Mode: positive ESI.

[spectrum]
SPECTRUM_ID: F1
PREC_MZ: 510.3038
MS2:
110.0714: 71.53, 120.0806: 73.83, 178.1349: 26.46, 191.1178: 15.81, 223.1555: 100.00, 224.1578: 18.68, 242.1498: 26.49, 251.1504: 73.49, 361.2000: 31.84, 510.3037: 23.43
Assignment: Likely formula C23H39N7O6 ([M+H]+, ion C23H40N7O6+). Estimated probability 0.86. RT 3.3 min.
Peak assignments: 110.0714: C5H8N3+ | 120.0806: C8H10N+ | 191.1178: C11H15N2O+ | 242.1498: C11H20N3O3+ | 510.3037: precursor

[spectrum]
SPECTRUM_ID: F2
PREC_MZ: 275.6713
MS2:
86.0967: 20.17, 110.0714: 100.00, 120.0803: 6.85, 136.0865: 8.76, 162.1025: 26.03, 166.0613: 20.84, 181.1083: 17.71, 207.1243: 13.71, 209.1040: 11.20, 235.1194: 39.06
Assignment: No confident formula. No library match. RT 3.3 min.

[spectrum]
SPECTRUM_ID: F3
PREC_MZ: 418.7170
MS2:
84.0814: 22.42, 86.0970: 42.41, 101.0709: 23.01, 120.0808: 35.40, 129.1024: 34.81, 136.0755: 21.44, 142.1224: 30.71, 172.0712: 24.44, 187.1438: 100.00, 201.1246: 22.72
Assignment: Small ions: 172.0712 C6H10N3O3+, 120.0808 C8H10N+, 101.0709 C4H9N2O+, 86.0970 C5H12N+, 84.0814 C5H10N+. No confident formula. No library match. RT 3.3 min.

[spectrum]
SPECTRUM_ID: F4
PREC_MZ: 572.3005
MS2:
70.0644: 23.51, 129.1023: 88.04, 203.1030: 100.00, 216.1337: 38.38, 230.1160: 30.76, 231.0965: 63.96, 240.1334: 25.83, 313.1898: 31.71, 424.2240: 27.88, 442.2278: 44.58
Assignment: Small ions: 70.0644 C4H8N+. No confident formula. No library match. RT 3.4 min.

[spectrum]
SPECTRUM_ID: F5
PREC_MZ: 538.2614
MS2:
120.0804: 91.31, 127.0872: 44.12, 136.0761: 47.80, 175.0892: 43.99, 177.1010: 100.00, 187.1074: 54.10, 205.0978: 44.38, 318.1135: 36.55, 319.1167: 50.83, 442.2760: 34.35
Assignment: Small ions: 127.0872 C6H11N2O+, 120.0804 C8H10N+. No confident formula. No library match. RT 3.4 min.

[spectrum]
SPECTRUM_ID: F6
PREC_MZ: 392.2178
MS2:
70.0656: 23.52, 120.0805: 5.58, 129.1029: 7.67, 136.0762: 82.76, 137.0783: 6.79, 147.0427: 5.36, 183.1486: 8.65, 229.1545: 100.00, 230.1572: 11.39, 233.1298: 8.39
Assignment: Tentatively Tyr-Pro-Ile, CCC(C)C(NC(=O)C1CCCN1C(=O)C(N)Cc1ccc(O)cc1)C(=O)O or a related isomer (C20H29N3O5, [M+H]+). Estimated probability 0.52. RT 3.4 min.
Ranked candidates for C20H29N3O5 [M+H]+: Tyr-Pro-Ile, CCC(C)C(NC(=O)C1CCCN1C(=O)C(N)Cc1ccc(O)cc1)C(=O)O (11%) | none of these (89%)
Peak assignments: 70.0656: C4H8N+ | 120.0805: C8H10N+ | 129.1029: C6H13N2O+ | 136.0762: C8H10NO+ | 183.1486: C10H19N2O+ | 229.1545: C11H21N2O3+ | 233.1298: C13H17N2O2+

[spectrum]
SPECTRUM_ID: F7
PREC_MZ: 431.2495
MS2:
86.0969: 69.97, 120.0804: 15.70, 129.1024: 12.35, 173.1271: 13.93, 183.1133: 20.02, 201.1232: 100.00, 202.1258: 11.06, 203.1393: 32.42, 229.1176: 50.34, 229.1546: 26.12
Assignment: Likely formula C19H34N4O7 ([M+H]+, ion C19H35N4O7+). Estimated probability 0.86. RT 3.4 min.
Peak assignments: 86.0969: C5H12N+ | 120.0804: C8H10N+ | 129.1024: C6H13N2O+ | 183.1133: C9H15N2O2+ | 201.1232: C9H17N2O3+ | 203.1393: C9H19N2O3+ | 229.1176: C10H17N2O4+ | 229.1546: C11H21N2O3+

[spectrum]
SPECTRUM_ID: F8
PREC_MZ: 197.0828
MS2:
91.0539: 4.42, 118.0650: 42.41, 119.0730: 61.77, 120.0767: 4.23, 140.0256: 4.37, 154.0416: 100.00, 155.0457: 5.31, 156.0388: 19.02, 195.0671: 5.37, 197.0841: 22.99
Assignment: Likely 1-(3-Chlorophenyl)piperazine, Clc1cccc(N2CCNCC2)c1 (C10H13ClN2, [M+H]+). Class: Diazinanes. Estimated probability 0.79. RT 3.4 min.
Ranked candidates for C10H13ClN2 [M+H]+: 1-(3-Chlorophenyl)piperazine, Clc1cccc(N2CCNCC2)c1 (79%) | none of these (21%)
Peak assignments: 91.0539: C7H7+ | 118.0650: C8H8N+ (loss of C2H6ClN) | 119.0730: C8H9N+• | 140.0256: C7H7ClN+ (loss of C3H7N) | 154.0416: C8H9ClN+ (loss of C2H5N) | 197.0841: precursor

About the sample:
Organism or sample type: Homo sapiens
Instrument: maXis
Method: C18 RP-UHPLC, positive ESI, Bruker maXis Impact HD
Material: feces (swab extract)
Extract: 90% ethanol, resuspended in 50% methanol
Title: feeding study
